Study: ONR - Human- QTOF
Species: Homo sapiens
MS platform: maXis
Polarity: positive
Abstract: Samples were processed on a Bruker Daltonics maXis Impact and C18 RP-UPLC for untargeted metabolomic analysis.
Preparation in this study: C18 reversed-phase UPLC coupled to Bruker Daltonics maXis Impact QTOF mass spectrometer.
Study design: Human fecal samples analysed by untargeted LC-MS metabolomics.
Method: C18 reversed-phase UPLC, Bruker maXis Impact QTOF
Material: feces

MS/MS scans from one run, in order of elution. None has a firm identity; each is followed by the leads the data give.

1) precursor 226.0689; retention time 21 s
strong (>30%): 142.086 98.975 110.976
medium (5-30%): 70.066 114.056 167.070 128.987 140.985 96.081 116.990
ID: By mass alone: 114.056 C5H8NO2+, 96.081 C6H10N+, 70.066 C4H8N+. Often a marker: 70.066 (proline immonium); isomers are possible.

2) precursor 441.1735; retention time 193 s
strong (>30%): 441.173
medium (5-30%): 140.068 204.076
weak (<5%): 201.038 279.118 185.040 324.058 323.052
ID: Ion formula C19H30NaO10+; adduct and structure open.
Peak formulas, by exact mass: m/z 441.173 C19H30NaO10+ precursor | m/z 279.118 C13H20NaO5+ (C6H10O5 lost) | m/z 204.076 C10H13NaO3+•

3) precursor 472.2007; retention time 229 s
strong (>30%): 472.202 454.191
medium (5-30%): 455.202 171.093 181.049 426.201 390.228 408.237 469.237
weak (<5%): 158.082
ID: Losses from the precursor: H2O to 454.191. Tentative formulas, best first: C22H36NO6P2+ 0.32.

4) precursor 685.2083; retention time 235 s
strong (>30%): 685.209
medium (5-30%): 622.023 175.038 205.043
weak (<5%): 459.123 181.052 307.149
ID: Tentative composition C32H38NaO15+. This scan alone may not settle the call.

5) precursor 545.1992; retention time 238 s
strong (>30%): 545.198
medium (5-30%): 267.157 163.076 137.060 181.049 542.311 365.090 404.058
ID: Tentative composition C26H34NaO11+.
Peak formulas, by exact mass: m/z 545.198 C26H34NaO11+ precursor | m/z 267.157 C13H24NaO4+ | m/z 181.049 C9H9O4+ | m/z 163.076 C10H11O2+ | m/z 137.060 C8H9O2+

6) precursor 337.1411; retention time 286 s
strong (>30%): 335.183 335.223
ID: Ion formula C19H22NaO4+; adduct and structure open. Another ion of the same compound would help confirm this.

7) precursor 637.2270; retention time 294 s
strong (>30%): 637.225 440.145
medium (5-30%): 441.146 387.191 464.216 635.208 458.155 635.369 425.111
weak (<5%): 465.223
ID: Tentative composition C32H38NaO12+. This scan alone may not settle the call.
Chance of each structure for C32H38O12 [M+Na]+: buddlenol C, COc1cc(C(O)C(CO)Oc2c(OC)cc(C3OCC4C(c5cc(OC)c(O)c(OC)c5)OCC34)cc2OC)ccc1O: 0.15 | COc1ccc(C(O)C(CO)Oc2c(OC)cc(C3OCC4C(c5cc(OC)c(O)c(OC)c5)OCC34)cc2OC)cc1O: 0.10 | COc1cc(C(O)C(CO)Oc2c(OC)cc(C3OC(c4cc(OC)c(O)c(OC)c4)C4COCC34)cc2OC)ccc1O: 0.07 | COc1cc(C2OCC3C(c4cc(OC)c(OC(CO)C(O)c5cccc(O)c5OC)c(OC)c4)OCC23)cc(OC)c1O: 0.05 | COc1cc(C(O)C(OC)Oc2c(OC)cc(C3OCC4C(c5cc(OC)c(O)c(OC)c5)OCC34)cc2OC)ccc1O: 0.05 | something else: 0.58
Peak formulas, by exact mass: m/z 637.225 C32H38NaO12+ precursor | m/z 465.223 C26H34NaO6+ (C6H4O6 lost) | m/z 464.216 C26H33NaO6+• | m/z 425.111 C19H21O11+ | m/z 387.191 C24H28NaO3+

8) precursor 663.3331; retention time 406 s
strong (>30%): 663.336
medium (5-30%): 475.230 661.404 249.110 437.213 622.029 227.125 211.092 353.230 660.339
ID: Tentative composition C33H52NaO12+.
Peak formulas, by exact mass: m/z 663.336 C33H52NaO12+ precursor | m/z 437.213 C21H34NaO8+ | m/z 227.125 C10H20NaO4+

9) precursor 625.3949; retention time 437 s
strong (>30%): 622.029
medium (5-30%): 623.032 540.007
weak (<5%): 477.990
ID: Tentative composition C34H57O10+. This spectrum alone may not be enough to confirm it. Some main peaks are unassigned, so the spectrum may be mixed.

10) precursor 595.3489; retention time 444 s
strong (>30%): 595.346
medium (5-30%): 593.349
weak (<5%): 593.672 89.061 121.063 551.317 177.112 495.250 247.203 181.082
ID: By mass alone: 89.061 C4H9O2+. Often a marker: 89.061 (polyethylene glycol unit); isomers are possible.

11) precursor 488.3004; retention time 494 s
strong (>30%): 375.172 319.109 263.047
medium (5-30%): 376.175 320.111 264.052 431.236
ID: Tentative composition C29H44O4P+. What was isolated is the M+1 isotope of that ion.

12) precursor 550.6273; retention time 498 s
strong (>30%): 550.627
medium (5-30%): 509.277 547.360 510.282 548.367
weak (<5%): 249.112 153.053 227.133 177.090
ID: Tentative composition C38H80N+. This scan alone may not settle the call.

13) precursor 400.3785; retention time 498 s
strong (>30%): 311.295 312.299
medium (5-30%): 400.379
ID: Tentative composition C24H50NO3+.
Chance of each structure for C24H50NO3 [M]+: 2-hydroxyethyl-dimethyl-(2-octadecanoyloxyethyl)azanium, CCCCCCCCCCCCCCCCCC(=O)OCC[N+](C)(C)CCO: 0.45 | something else: 0.55
Peak formulas, by exact mass: m/z 400.379 C24H50NO3+ precursor | m/z 311.295 C20H39O2+ (C4H11NO lost)

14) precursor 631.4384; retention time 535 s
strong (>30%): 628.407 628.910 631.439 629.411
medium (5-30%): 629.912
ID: Tentative composition C32H64NaO10+. Some main peaks are unassigned, so the spectrum may be mixed.

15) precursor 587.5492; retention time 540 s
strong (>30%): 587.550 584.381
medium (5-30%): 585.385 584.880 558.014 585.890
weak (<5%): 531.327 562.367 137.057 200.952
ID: Tentative composition C36H72N2NaO2+. Another ion of the same compound would help confirm this.

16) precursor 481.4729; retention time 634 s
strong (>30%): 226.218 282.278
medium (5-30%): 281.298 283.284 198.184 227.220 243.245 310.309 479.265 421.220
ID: Tentative formulas, best first: C30H61N2O2+ 0.40.

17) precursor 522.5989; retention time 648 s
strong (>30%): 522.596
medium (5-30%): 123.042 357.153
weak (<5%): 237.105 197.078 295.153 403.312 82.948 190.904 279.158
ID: Tentative composition C36H76N+.

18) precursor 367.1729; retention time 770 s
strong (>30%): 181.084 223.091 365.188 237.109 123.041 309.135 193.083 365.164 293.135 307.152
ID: Tentative composition C17H28NaO7+. This spectrum alone may not be enough to confirm it.
Peak formulas, by exact mass: m/z 307.152 C15H24NaO5+ (C2H4O2 lost) | m/z 293.135 C14H22NaO5+ (C3H6O2 lost) | m/z 237.109 C11H18NaO4+ (C6H10O3 lost) | m/z 193.083 C9H14NaO3+ (C8H14O4 lost) | m/z 181.084 C8H14NaO3+ (C9H14O4 lost) | m/z 123.041 C5H8NaO2+

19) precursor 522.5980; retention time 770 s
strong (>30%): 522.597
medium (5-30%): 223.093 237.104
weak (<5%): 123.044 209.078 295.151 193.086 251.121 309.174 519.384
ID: Tentative composition C36H76N+.

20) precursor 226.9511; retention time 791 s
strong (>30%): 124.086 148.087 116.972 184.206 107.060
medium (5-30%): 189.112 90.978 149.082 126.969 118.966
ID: Likely inorganic or metal-containing ion. This scan alone may not settle the call.

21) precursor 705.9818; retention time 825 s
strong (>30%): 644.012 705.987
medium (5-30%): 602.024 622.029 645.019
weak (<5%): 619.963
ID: Not annotated.
